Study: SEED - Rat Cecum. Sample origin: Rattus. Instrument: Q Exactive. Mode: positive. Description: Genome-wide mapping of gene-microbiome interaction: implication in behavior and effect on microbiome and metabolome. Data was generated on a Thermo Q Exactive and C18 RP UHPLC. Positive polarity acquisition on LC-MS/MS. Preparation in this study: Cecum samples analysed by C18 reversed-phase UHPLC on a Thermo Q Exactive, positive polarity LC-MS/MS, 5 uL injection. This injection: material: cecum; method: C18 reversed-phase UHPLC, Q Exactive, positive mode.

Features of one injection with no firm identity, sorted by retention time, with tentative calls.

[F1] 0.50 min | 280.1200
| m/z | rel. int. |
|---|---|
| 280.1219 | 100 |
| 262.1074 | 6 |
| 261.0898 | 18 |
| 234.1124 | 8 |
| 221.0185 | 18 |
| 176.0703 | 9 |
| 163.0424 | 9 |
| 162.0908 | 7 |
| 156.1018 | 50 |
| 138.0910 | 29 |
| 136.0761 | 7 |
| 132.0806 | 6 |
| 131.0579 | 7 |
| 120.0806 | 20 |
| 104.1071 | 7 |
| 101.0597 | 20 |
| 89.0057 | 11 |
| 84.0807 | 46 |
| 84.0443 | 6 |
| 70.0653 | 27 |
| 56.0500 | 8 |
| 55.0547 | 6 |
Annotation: Candidate ion formulas, none certain: C11H22NO5S+, score 0.77. If right, neutral C11H21NO5S, [M+H]+. If C11H22NO5S+: assigned ions: 176.0703 C10H10NO2+, 163.0424 C6H11O3S+, 162.0908 C10H12NO+, 156.1018 C8H14NO2+, 138.0910 C8H12NO+, 136.0761 C8H10NO+, 132.0806 C9H10N+, 120.0806 C8H10N+, 104.1071 C5H14NO+, 101.0597 C5H9O2+, 89.0057 C3H5OS+, 84.0807 C5H10N+, 84.0443 C4H6NO+, 70.0653 C4H8N+, 56.0500 C3H6N+, 55.0547 C4H7+.

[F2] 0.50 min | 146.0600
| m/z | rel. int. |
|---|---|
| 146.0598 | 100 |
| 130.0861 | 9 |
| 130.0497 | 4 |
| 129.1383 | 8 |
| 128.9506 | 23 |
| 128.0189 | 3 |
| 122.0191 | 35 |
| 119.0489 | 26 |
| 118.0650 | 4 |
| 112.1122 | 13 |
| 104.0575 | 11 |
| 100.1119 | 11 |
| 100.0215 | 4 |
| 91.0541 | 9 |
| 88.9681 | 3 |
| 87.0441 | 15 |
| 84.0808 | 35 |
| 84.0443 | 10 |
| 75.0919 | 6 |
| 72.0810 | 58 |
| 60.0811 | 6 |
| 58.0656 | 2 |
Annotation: Ion formula probably C9H8NO+. Much of the strong signal is not assigned to this ion.

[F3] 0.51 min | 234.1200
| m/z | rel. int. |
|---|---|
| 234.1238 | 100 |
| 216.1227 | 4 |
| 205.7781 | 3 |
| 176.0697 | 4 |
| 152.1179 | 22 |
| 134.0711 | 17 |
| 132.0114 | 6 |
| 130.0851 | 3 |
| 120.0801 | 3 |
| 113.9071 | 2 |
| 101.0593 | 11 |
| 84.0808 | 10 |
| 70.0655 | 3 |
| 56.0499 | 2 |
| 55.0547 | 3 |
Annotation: By mass alone: 152.1179 C8H14N3+, 120.0801 C8H10N+, 101.0593 C5H9O2+, 84.0808 C5H10N+, 70.0655 C4H8N+, 56.0499 C3H6N+, 55.0547 C4H7+. Possible markers: 84.0808 (lysine or pipecolate immonium).

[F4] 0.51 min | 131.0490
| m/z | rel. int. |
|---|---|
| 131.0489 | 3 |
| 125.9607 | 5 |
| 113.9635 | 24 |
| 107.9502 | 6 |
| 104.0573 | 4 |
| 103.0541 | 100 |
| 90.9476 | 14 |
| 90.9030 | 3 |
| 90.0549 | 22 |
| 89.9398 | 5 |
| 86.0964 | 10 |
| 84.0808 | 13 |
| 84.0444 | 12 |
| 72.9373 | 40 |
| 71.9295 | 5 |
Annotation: Losses from the precursor: CO to 103.0541. By mass alone: 103.0541 C8H7+, 84.0808 C5H10N+.

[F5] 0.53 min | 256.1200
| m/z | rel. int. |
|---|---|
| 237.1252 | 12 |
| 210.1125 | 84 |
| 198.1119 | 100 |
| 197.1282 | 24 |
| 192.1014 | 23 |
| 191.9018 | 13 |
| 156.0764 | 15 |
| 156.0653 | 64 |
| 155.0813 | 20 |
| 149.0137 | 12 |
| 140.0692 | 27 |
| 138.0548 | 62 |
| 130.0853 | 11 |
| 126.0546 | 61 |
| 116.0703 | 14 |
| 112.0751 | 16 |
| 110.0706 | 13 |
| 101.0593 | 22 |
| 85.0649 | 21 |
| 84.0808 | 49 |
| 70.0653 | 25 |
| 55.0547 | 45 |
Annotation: By mass alone: 110.0706 C5H8N3+, 85.0649 C5H9O+, 84.0808 C5H10N+, 70.0653 C4H8N+, 55.0547 C4H7+. Possible markers: 84.0808 (lysine or pipecolate immonium), 70.0653 (proline immonium).

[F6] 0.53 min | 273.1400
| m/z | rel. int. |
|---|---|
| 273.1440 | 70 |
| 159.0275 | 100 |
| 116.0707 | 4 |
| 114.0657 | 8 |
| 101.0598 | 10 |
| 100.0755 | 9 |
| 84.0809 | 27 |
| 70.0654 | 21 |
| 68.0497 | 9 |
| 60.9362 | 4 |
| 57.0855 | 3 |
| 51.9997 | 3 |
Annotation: By mass alone: 100.0755 C5H10NO+, 84.0809 C5H10N+, 70.0654 C4H8N+, 68.0497 C4H6N+. Possible markers: 84.0809 (lysine or pipecolate immonium), 70.0654 (proline immonium).

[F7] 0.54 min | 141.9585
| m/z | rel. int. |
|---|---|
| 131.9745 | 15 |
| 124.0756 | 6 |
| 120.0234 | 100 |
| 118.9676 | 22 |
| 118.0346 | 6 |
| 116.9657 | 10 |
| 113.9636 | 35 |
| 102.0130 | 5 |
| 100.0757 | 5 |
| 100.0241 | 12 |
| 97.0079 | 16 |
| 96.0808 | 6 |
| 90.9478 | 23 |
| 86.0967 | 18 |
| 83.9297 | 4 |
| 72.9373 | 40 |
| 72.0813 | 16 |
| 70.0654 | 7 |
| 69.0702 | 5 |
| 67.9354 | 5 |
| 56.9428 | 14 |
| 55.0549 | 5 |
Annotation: Likely iron adduct ion: FeC3H4NO2+. Confidence 0.97.

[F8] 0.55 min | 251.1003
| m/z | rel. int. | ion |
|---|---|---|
| 251.0997 | 100 | C10H16N2NaO4+ precursor |
| 229.1179 | 4 |  |
| 154.0475 | 27 | C5H9NNaO3+ loss of C5H7NO |
| 152.0709 | 6 | C8H10NO2+ loss of C2H6NNaO2 |
| 151.0866 | 5 | C8H11N2O+ |
| 138.0533 | 3 | C5H9NNaO2+ |
| 137.0457 | 6 |  |
| 105.1429 | 3 |  |
| 101.0596 | 5 | C5H9O2+ |
| 87.1115 | 3 |  |
| 86.0965 | 3 | C5H12N+ |
| 84.0810 | 6 | C5H10N+ |
| 72.0809 | 3 | C4H10N+ |
| 55.0547 | 6 | C4H7+ |
Annotation: Ion formula probably C10H16N2NaO4+. Confidence 0.50.
